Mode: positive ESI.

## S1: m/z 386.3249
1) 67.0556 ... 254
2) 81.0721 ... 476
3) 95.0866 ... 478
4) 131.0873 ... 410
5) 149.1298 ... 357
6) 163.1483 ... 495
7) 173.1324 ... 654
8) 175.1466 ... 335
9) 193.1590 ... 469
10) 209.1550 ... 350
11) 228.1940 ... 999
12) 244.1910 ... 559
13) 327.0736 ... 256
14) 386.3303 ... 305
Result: Best ion formula, uncertain: C22H44NO4+. This scan alone may not settle the call. RT 3.1 min.

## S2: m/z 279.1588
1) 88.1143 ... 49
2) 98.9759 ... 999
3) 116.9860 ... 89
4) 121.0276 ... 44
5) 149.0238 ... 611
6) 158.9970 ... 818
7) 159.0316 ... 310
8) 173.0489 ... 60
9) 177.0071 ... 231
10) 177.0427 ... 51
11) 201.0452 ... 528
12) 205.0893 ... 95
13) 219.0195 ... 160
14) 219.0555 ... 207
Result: Reads as calcium adduct ion (CaC10H27N2O4+). RT 3.7 min.

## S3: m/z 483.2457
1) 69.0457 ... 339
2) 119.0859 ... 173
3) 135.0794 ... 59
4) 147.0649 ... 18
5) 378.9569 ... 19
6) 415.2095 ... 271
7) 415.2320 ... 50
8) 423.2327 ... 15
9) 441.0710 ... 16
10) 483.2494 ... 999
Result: Low-mass fragments fit 119.0859 C9H11+, 69.0457 C3H5N2+. No confident formula. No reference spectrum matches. RT 0.6 min.

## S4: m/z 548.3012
1) 104.1073 ... 54
2) 119.0852 ... 349 "C9H11+"
3) 133.0643 ... 84 "C9H9O+"
4) 263.1265 ... 104 "C15H19O4+"
5) 397.1994 ... 106 "C24H29O5+"
6) 411.1760 ... 64
7) 488.2809 ... 153 "C31H38NO4+"
8) 489.2839 ... 594
9) 531.2726 ... 999 "C33H39O6+"
Result: Ion C33H42NO6+, likely [M+NH4]+ of C33H38O6; structure open. This scan alone may not settle the call. RT 2.3 min.

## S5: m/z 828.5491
1) 184.0730 ... 73
2) 185.0733 ... 15
3) 623.5027 ... 44
4) 628.5429 ... 15
5) 628.5541 ... 42
6) 645.4557 ... 9
7) 645.4887 ... 145
8) 769.4784 ... 201 "C43H71NaO8P+"
9) 783.5693 ... 63
10) 790.0445 ... 12
11) 801.5598 ... 26
12) 806.5738 ... 17
13) 811.5551 ... 20 "C46H79NNaO7P+•"
14) 828.5495 ... 999 "precursor"
Result: Ion C46H80NNaO8P+, likely [M+Na]+ of C46H80NO8P; structure open. Class: Glycerophospholipids. RT 6.1 min.

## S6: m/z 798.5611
1) 184.0726 ... 254 "C5H15NO4P+"
2) 780.5530 ... 999 "C44H79NO8P+"
3) 798.5645 ... 690 "precursor"
Result: Ion C44H81NO9P+, likely [M+H]+ of C44H80NO9P; structure open. RT 4.7 min.

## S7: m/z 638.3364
1) 215.1437 ... 60 "C15H19O+"
2) 223.0521 ... 88 "C11H12O3P+"
3) 271.2070 ... 135 "C19H27O+"
4) 279.1157 ... 131
5) 335.1784 ... 207
6) 453.1239 ... 173 "C21H27O7P2+"
7) 509.1854 ... 363 "C25H35O7P2+"
8) 565.2477 ... 496 "C29H43O7P2+"
9) 621.3096 ... 999 "C33H51O7P2+"
10) 622.3597 ... 61
11) 622.9423 ... 85
12) 623.1373 ... 85
13) 623.3243 ... 58
14) 638.3368 ... 115 "precursor"
Result: Best ion formula, uncertain: C33H54NO7P2+. RT 4.8 min.
Ranked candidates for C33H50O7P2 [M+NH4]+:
  CC(C)(C)c1ccc(OP2OCC3(CO2)COP(=O)(Oc2ccc(C(C)(C)C)cc2C(C)(C)C)OC3)c(C(C)(C)C)c1, p=0.30
  other, p=0.70

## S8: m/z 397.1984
1) 119.0859 ... 999 "C9H11+"
2) 133.0634 ... 73
3) 135.0801 ... 176 "C9H11O+"
4) 171.1162 ... 51 "C13H15+"
5) 207.1043 ... 42
6) 217.1208 ... 78
7) 247.1370 ... 53
8) 256.9587 ... 70
9) 263.1309 ... 93
10) 337.2012 ... 124
11) 397.2014 ... 819 "precursor"
Result: Best ion formula, uncertain: C24H29O5+. This scan alone may not settle the call. RT 0.9 min.

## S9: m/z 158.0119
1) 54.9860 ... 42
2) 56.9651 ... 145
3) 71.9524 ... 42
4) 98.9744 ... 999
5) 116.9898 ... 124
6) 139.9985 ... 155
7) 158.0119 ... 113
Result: Likely inorganic or metal-containing ion. RT 3.5 min.

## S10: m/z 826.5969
1) 184.0725 ... 271 "C5H15NO4P+"
2) 643.4662 ... 289
3) 767.4623 ... 311
4) 768.5581 ... 53 "C43H79NO8P+"
5) 808.5826 ... 999 "C46H83NO8P+"
Result: Likely the lipid PC 38:4;O (C46H84NO9P, [M+H]+). This ion alone may not settle the call. RT 5.6 min.

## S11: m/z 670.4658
1) 119.0856 ... 191 "C9H11+"
2) 239.2372 ... 167 "C16H31O+"
3) 385.2951 ... 479 "C22H41O5+"
4) 501.3574 ... 256 "C31H49O5+"
5) 519.3689 ... 711 "C31H51O6+"
6) 653.4410 ... 999 "C40H61O7+"
7) 670.4686 ... 610 "precursor"
Result: Best ion formula, uncertain: C40H64NO7+. RT 5.1 min.

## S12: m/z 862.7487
1) 261.2210 ... 61 "C18H29O+"
2) 549.4889 ... 220 "C35H65O4+"
3) 551.5023 ... 71 "C35H67O4+"
4) 563.4674 ... 63 "C35H63O5+"
5) 571.4724 ... 233
6) 573.4891 ... 108 "C37H65O4+"
7) 575.4969 ... 70
8) 589.4781 ... 59
9) 599.4908 ... 59 "C35H67O7+"
10) 601.5195 ... 52 "C39H69O4+"
11) 809.7137 ... 52
12) 827.7111 ... 999 "C53H95O6+"
13) 845.7090 ... 55
14) 862.7455 ... 846 "precursor"
Result: Ion C53H100NO7+, likely [M+NH4]+ of C53H96O7; structure open. RT 9.1 min.

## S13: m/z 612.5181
1) 279.2321 ... 331 "C18H31O2+"
2) 297.2425 ... 144 "C18H33O3+"
3) 315.2525 ... 173 "C18H35O4+"
4) 375.3619 ... 49 "C26H47O+"
5) 391.3539 ... 117
6) 405.3734 ... 96 "C27H49O2+"
7) 435.3472 ... 185
8) 541.4593 ... 61 "C36H61O3+"
9) 559.4702 ... 388 "C36H63O4+"
10) 577.4818 ... 999 "C36H65O5+"
11) 595.4923 ... 563 "C36H67O6+"
12) 612.5192 ... 185 "precursor"
Result: Ion C36H70NO6+, likely [M+NH4]+ of C36H66O6; structure open. RT 2.6 min.

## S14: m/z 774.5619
1) 184.0724 ... 203 "C5H15NO4P+"
2) 756.5532 ... 999 "C42H79NO8P+"
3) 774.5600 ... 353 "precursor"
Result: Tentatively the lipid PC 34:2;O (C42H80NO9P, [M+H]+). This scan alone may not settle the call. RT 4.1 min.

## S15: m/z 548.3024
1) 119.0858 ... 458 "C9H11+"
2) 133.0648 ... 83 "C9H9O+"
3) 263.1276 ... 138 "C15H19O4+"
4) 307.1171 ... 47 "C16H19O6+"
5) 397.2018 ... 130 "C24H29O5+"
6) 411.1782 ... 67 "C24H27O6+"
7) 531.2736 ... 999 "C33H39O6+"
8) 548.3024 ... 42 "precursor"
Result: Ion C33H42NO6+, likely [M+NH4]+ of C33H38O6; structure open. RT 2.6 min.

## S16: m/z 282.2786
1) 55.0573 ... 31
2) 57.0723 ... 23
3) 69.0717 ... 44
4) 83.0866 ... 38 "C6H11+"
5) 95.0857 ... 19 "C7H11+"
6) 97.1020 ... 34 "C7H13+"
7) 121.1014 ... 26 "C9H13+"
8) 135.1172 ... 32 "C10H15+"
9) 149.1326 ... 27 "C11H17+"
10) 163.1485 ... 18
11) 180.9783 ... 26
12) 247.2423 ... 116 "C18H31+"
13) 265.2535 ... 140 "C18H33O+"
14) 282.2800 ... 999 "precursor"
Result: Tentatively the lipid FA 18:1 amide (C18H35NO, [M+H]+). RT 2.7 min.

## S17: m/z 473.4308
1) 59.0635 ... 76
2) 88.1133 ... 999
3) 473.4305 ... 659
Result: Low-mass fragments fit 88.1133 C5H14N+. Formula candidates: C27H57N2O4+ (score 0.37, explains 53%). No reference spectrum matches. RT 3.1 min.

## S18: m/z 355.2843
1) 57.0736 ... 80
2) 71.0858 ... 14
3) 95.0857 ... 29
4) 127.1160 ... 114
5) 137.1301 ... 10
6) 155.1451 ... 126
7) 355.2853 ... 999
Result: Composition C21H39O4+; not identified further. This scan alone may not settle the call. RT 8.1 min.

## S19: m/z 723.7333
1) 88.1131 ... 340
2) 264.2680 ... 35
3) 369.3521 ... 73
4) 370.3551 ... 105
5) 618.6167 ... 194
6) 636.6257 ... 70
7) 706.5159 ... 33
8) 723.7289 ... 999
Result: Low-mass fragments fit 88.1131 C5H14N+. Formula candidates: C46H95N2O3+ (score 0.50, explains 60%). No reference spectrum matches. RT 8.7 min.

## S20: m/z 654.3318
1) 337.0242 ... 42
2) 393.0870 ... 55 "C15H23O8P2+"
3) 525.1797 ... 136 "C25H35O8P2+"
4) 581.2412 ... 336 "C29H43O8P2+"
5) 637.3031 ... 999 "C33H51O8P2+"
6) 654.3295 ... 115 "precursor"
Result: [M+NH4]+ of C33H50O8P2; best candidate, uncertain: CC(C)(C)c1ccc(OP2(=O)OCC3(CO2)COP(=O)(Oc2ccc(C(C)(C)C)cc2C(C)(C)C)OC3)c(C(C)(C)C)c1. RT 2.6 min.
Ranked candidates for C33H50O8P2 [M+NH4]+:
  CC(C)(C)c1ccc(OP2(=O)OCC3(CO2)COP(=O)(Oc2ccc(C(C)(C)C)cc2C(C)(C)C)OC3)c(C(C)(C)C)c1, p=0.63
  other, p=0.37

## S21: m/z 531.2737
1) 119.0860 ... 583 "C9H11+"
2) 133.0645 ... 114 "C9H9O+"
3) 235.1467 ... 26 "C18H19+"
4) 263.1277 ... 113 "C15H19O4+"
5) 307.1172 ... 53 "C16H19O6+"
6) 397.1996 ... 123 "C24H29O5+"
7) 411.1786 ... 68 "C24H27O6+"
8) 531.2739 ... 999 "precursor"
Result: Best ion formula, uncertain: C33H39O6+. This ion alone may not settle the call. RT 3.1 min.

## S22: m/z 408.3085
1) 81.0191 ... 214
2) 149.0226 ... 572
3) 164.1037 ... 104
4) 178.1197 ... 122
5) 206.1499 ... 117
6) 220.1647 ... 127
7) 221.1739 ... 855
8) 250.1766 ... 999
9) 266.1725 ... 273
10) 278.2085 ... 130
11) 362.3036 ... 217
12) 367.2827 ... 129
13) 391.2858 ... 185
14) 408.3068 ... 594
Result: Neutral losses: CH2O2 to 362.3036. Formula candidates: C22H43NNaO4+ (score 0.08, explains 88%). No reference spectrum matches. RT 3.2 min.

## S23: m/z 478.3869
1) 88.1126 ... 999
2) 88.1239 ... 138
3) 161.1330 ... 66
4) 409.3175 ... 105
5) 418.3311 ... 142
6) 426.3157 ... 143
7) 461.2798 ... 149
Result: Low-mass fragments fit 161.1330 C12H17+, 88.1126 C5H14N+. Formula candidates: C29H52NO4+ (score 0.33, explains 60%). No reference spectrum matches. RT 7.6 min.

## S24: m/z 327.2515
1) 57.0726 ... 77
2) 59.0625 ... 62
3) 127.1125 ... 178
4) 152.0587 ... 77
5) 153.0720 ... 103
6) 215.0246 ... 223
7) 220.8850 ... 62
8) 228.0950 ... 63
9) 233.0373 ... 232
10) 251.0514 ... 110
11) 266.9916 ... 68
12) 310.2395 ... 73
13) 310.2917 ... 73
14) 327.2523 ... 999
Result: Best ion formula, uncertain: C19H35O4+. The call may need more than this one scan. RT 3.5 min.

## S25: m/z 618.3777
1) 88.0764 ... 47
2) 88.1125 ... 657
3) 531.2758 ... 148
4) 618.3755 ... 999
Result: Low-mass fragments fit 88.1125 C5H14N+, 88.0764 C4H10NO+. No confident formula. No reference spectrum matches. RT 3.1 min.

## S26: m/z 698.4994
1) 119.0866 ... 148 "C9H11+"
2) 135.0831 ... 61
3) 264.2702 ... 107 "C18H34N+"
4) 267.2671 ... 165 "C18H35O+"
5) 395.3212 ... 62
6) 413.3268 ... 382 "C24H45O5+"
7) 518.4881 ... 132 "C38H62+•"
8) 518.5128 ... 42
9) 529.3901 ... 254 "C33H53O5+"
10) 547.4011 ... 713 "C33H55O6+"
11) 638.1631 ... 56
12) 656.1706 ... 57
13) 681.4714 ... 999 "C42H65O7+"
14) 698.4975 ... 598 "precursor"
Result: Best ion formula, uncertain: C42H68NO7+. RT 5.9 min.
Ranked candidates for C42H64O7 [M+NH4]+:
  CCCCCCCCCCCCCCCCCC(=O)OCC(O)C1OC(c2ccc(C)c(C)c2)OC2COC(c3ccc(C)c(C)c3)OC21, p=0.23
  other, p=0.77

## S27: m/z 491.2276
1) 117.0094 ... 43
2) 165.0315 ... 81 "C5H10O4P+"
3) 183.0418 ... 168
4) 229.0021 ... 386 "C5H11O6P2+"
5) 379.1077 ... 86 "C15H25O7P2+"
6) 435.1694 ... 999 "C19H33O7P2+"
7) 491.2331 ... 117 "precursor"
Result: Best ion formula, uncertain: C23H41O7P2+. Class: Benzene and substituted derivatives. RT 2.0 min.

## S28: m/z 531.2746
1) 119.0853 ... 616 "C9H11+"
2) 133.0639 ... 114 "C9H9O+"
3) 235.1491 ... 27 "C18H19+"
4) 243.0998 ... 29
5) 263.1260 ... 92
6) 307.1181 ... 48 "C16H19O6+"
7) 397.2027 ... 95 "C24H29O5+"
8) 411.1822 ... 75 "C24H27O6+"
9) 531.2737 ... 999 "precursor"
Result: Best ion formula, uncertain: C33H39O6+. This ion alone may not settle the call. RT 2.6 min.

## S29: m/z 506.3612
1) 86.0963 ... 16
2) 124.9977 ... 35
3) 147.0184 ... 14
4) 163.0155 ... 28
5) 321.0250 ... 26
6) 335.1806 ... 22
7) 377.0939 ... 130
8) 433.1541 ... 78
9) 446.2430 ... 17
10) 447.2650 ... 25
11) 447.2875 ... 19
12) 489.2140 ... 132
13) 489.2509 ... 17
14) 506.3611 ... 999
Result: Best ion formula, uncertain: C26H53NO6P+. RT 2.4 min.

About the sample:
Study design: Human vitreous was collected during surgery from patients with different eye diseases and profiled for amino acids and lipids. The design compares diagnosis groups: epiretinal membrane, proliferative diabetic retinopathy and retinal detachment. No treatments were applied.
Method: positive mode
Run type: pooled QC
Title: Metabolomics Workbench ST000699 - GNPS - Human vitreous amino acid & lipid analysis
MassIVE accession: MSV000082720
